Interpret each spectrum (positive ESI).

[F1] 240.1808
195.123:100[C8H19O5+ loss of C2H7N] 89.060:47[C4H9O2+] 121.065:27[C8H9O+] 133.086:27 140.034:21 181.050:13 194.117:10 222.112:9 222.076:9 233.011:9 223.146:8 177.113:8[C8H17O4+ loss of C2H9NO] 194.081:8 107.070:6[C4H11O3+] 151.097:6[C6H15O4+ loss of C4H11NO] 110.060:6 72.081:6 81.070:6[C6H9+] 180.066:6 87.044:5[C4H7O2+] 84.081:5 113.964:5 178.087:5 182.118:5 217.039:5 138.055:5 134.097:5 101.060:5[C5H9O2+]
Call: Likely formula C10H22O5 ([M+NH4]+, ion C10H26NO5+). Likely class: Organooxygen compounds. This scan alone may not settle the call. tR 0.5 min.
Chance of each structure for C10H22O5 [M+NH4]+: 3,6,9,12-Tetraoxatetradecan-1-ol, CCOCCOCCOCCOCCO (0.39); not listed (0.61)

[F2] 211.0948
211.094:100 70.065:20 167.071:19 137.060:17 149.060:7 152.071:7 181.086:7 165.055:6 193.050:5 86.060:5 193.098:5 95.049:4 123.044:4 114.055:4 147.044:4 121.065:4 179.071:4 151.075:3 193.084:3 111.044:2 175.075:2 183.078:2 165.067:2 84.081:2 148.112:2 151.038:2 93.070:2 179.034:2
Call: Precursor loses H2O to 193.084, 2 H2O to 175.075. Fragments with one fitting formula: 167.071 C9H11O3+, 152.071 C8H10NO2+, 148.112 C10H14N+, 137.060 C8H9O2+, 123.044 C7H7O2+, 121.065 C8H9O+, 95.049 C6H7O+, 93.070 C7H9+, 86.060 C4H8NO+, 70.065 C4H8N+. Commonly read as 70.065 (proline immonium), though other structures fit. tR 0.5 min.

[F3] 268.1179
136.062:100 222.113:89[C12H16NO3+ loss of CH2O2] 268.119:62[C13H18NO5+ (precursor)] 120.081:39[C8H10N+] 162.091:37[C10H12NO+] 166.086:30[C9H12NO2+] 208.097:21[C11H14NO3+ loss of C2H4O2] 121.065:20[C8H9O+] 132.081:16[C9H10N+] 232.097:14[C13H14NO3+ loss of 2 H2O] 250.107:14[C13H16NO4+ loss of H2O] 144.081:11[C10H10N+] 195.114:9 84.081:8[C5H10N+] 204.101:7 186.091:6[C12H12NO+ loss of CH6O4] 168.081:6[C12H10N+] 250.072:5 131.049:5[C9H7O+] 150.092:5[C9H12NO+] 223.108:5 134.097:5[C9H12N+] 83.050:5[C5H7O+] 96.044:5[C5H6NO+] 91.054:5[C7H7+] 167.073:4 178.086:4[C10H12NO2+ loss of C3H6O3] 103.055:4[C8H7+]
Call: Likely formula C13H17NO5 ([M+H]+, ion C13H18NO5+). Likely class: Carboxylic acids and derivatives. tR 0.5 min.

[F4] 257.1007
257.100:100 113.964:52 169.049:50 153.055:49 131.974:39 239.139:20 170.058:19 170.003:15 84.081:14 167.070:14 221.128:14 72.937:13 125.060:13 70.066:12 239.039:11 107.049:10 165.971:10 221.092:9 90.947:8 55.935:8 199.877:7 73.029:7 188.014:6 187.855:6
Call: Best ion formula, uncertain: C11H14N4NaO2+. Another ion of the same compound would help confirm this. tR 0.5 min.

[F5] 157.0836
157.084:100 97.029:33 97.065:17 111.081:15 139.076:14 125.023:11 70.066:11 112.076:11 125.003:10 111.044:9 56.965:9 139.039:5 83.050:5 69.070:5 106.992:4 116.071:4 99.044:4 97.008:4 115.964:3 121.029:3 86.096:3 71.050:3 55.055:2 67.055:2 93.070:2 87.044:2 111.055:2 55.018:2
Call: Fragments with one fitting formula: 116.071 C5H10NO2+, 112.076 C6H10NO+, 111.055 C5H7N2O+, 111.044 C6H7O2+, 99.044 C5H7O2+, 97.029 C5H5O2+, 87.044 C4H7O2+, 83.050 C5H7O+. tR 0.5 min.

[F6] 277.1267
259.116:100[C10H20NaO6+ loss of H2O] 277.125:93[C10H22NaO7+ (precursor)] 231.055:2 140.935:1 106.072:1 53.921:1
Call: Best ion formula, uncertain: C10H22NaO7+. This scan alone may not settle the call. tR 0.5 min.

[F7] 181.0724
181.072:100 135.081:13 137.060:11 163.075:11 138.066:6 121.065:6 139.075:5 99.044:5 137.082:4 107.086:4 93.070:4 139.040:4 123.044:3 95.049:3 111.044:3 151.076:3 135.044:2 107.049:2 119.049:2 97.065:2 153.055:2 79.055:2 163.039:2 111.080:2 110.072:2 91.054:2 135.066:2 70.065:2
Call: Likely formula C7H8N4O2 ([M+H]+, ion C7H9N4O2+). tR 0.6 min.

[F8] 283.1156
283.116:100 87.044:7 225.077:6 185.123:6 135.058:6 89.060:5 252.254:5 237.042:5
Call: Best ion formula, uncertain: C12H20NaO6+. tR 0.6 min.

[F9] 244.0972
244.097:100[C14H14NO3+ (precursor)] 123.044:12[C7H7O2+] 144.102:9 108.044:8[C6H6NO+] 86.097:7 122.060:6[C7H8NO+] 98.096:5 121.065:4[C8H9O+] 231.168:4 132.102:4 99.044:3[C5H7O2+] 102.142:3
Call: Best ion formula, uncertain: C14H14NO3+. This scan alone may not settle the call. tR 0.6 min.
Chance of each structure for C14H13NO3 [M+H]+: N-[(3,4-dihydroxyphenyl)methyl]benzamide, O=C(NCc1ccc(O)c(O)c1)c1ccccc1 (0.05); 4-{(E)-[(2-methoxyphenyl)imino]methyl}benzene-1,3-diol, COc1ccccc1N=Cc1ccc(O)cc1O (0.05); not listed (0.90)

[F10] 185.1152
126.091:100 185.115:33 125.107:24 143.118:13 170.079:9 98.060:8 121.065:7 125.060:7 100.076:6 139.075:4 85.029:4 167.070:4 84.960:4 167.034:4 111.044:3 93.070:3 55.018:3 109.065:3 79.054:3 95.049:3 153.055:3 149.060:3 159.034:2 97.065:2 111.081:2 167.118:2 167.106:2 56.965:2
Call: Fragments with one fitting formula: 143.118 C7H15N2O+, 126.091 C7H12NO+, 125.107 C7H13N2+, 125.060 C7H9O2+. tR 0.6 min.

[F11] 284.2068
239.149:100[C10H23O6+ loss of C2H7N] 89.060:75[C4H9O2+] 133.086:64[C6H13O3+] 177.112:10 151.097:6[C6H15O4+] 195.123:5[C8H19O5+ loss of C4H11NO] 107.070:2 284.206:2[C12H30NO6+ (precursor)]
Call: Tentatively 3,6,9,12,15-Pentaoxaheptadecan-1-ol, CCOCCOCCOCCOCCOCCO (C12H26O6, [M+NH4]+). Likely class: Organooxygen compounds. tR 0.7 min.
Chance of each structure for C12H26O6 [M+NH4]+: 3,6,9,12,15-Pentaoxaheptadecan-1-ol, CCOCCOCCOCCOCCOCCO (0.55); not listed (0.45)

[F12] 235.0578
235.058:100[C10H12NaO5+ (precursor)] 103.039:17[C4H7O3+] 89.060:9[C4H9O2+] 87.044:8[C4H7O2+] 189.043:6 215.057:4 121.086:4 217.097:4 113.892:3 133.087:3 59.050:3[C3H7O+]
Call: Best ion formula, uncertain: C10H12NaO5+. Another ion of the same compound would help confirm this. tR 0.7 min.

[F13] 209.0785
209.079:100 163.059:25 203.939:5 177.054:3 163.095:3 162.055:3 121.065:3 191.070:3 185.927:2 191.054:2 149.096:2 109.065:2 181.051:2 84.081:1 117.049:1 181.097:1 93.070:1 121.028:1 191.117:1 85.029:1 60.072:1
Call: Best ion formula, uncertain: C9H14NaO4+. This scan alone may not settle the call. tR 0.7 min.

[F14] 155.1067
111.044:100[C6H7O2+ loss of C3H8] 155.107:95[C9H15O2+ (precursor)] 97.065:91[C6H9O+ loss of C3H6O] 113.964:70 99.044:60[C5H7O2+ loss of C4H8] 109.065:49[C7H9O+ loss of C2H6O] 95.049:46[C6H7O+ loss of C3H8O] 95.086:39[C7H11+ loss of C2H4O2] 131.974:36 72.938:32 81.070:22[C6H9+ loss of C3H6O2] 137.023:21 85.065:20[C5H9O+ loss of C4H6O] 137.096:18[C9H13O+ loss of H2O] 71.049:16[C4H7O+ loss of C5H8O] 140.047:16 137.059:14 109.101:12[C8H13+ loss of CH2O2] 90.948:12 56.965:12 111.080:11[C7H11O+ loss of C2H4O] 67.055:11[C5H7+ loss of C4H8O2] 93.070:10[C7H9+ loss of C2H6O2] 93.034:10[C6H5O+ loss of C3H10O] 65.039:10[C5H5+ loss of C4H10O2] 113.060:9[C6H9O2+ loss of C3H6] 79.054:8[C6H7+ loss of C3H8O2] 127.039:8
Call: Likely formula C9H14O2 ([M+H]+, ion C9H15O2+). tR 0.7 min.

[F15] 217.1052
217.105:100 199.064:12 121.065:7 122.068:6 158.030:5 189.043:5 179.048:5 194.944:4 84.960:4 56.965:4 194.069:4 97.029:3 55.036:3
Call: Best ion formula, uncertain: C13H14NO2+. What was isolated is the M+1 isotope of that ion. tR 0.7 min.

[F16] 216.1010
121.065:100[C8H9O+ loss of C5H5NO] 157.026:80 216.102:55[C13H14NO2+ (precursor)] 96.045:25[C5H6NO+] 170.154:7 93.070:6[C7H9+] 70.065:5[C4H8N+] 198.149:4 58.065:4[C3H8N+] 80.015:4
Call: Likely formula C13H13NO2 ([M+H]+, ion C13H14NO2+). tR 0.7 min.

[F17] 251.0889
103.039:100[C4H7O3+] 89.060:85[C4H9O2+] 133.086:48[C6H13O3+] 87.044:45[C4H7O2+] 166.086:37 121.086:30[C5H13O3+] 131.070:28[C6H11O3+] 207.124:25 217.914:21 172.151:17 120.959:17 53.082:15 103.991:15
Call: Best ion formula, uncertain: C11H16NaO5+. Possibly formed in the source. tR 0.8 min.

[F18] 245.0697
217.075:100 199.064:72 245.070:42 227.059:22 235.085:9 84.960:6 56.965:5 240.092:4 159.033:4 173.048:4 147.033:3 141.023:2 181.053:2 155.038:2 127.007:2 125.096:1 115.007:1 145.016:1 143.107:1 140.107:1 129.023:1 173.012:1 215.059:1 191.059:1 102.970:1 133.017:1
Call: Likely metal adduct ion. tR 0.8 min.

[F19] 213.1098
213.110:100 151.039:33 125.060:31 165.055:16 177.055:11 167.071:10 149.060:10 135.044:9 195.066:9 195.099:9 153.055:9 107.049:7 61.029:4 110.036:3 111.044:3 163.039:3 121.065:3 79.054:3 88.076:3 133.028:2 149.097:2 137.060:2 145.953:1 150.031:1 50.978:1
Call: Best ion formula, uncertain: C9H18NaO4+. This spectrum alone may not be enough to confirm it. tR 0.9 min.

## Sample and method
Sample origin: Homo sapiens
Mass spectrometer: Q Exactive
Extract: ethanol-water (9:1)
Material: feces swab
Method: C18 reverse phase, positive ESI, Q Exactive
Time: day 31
Clinical group: Staphylococcus aureus device infection
Treatment: bacteriophage therapy with antibiotics
Study: Bacteriophage
Keywords: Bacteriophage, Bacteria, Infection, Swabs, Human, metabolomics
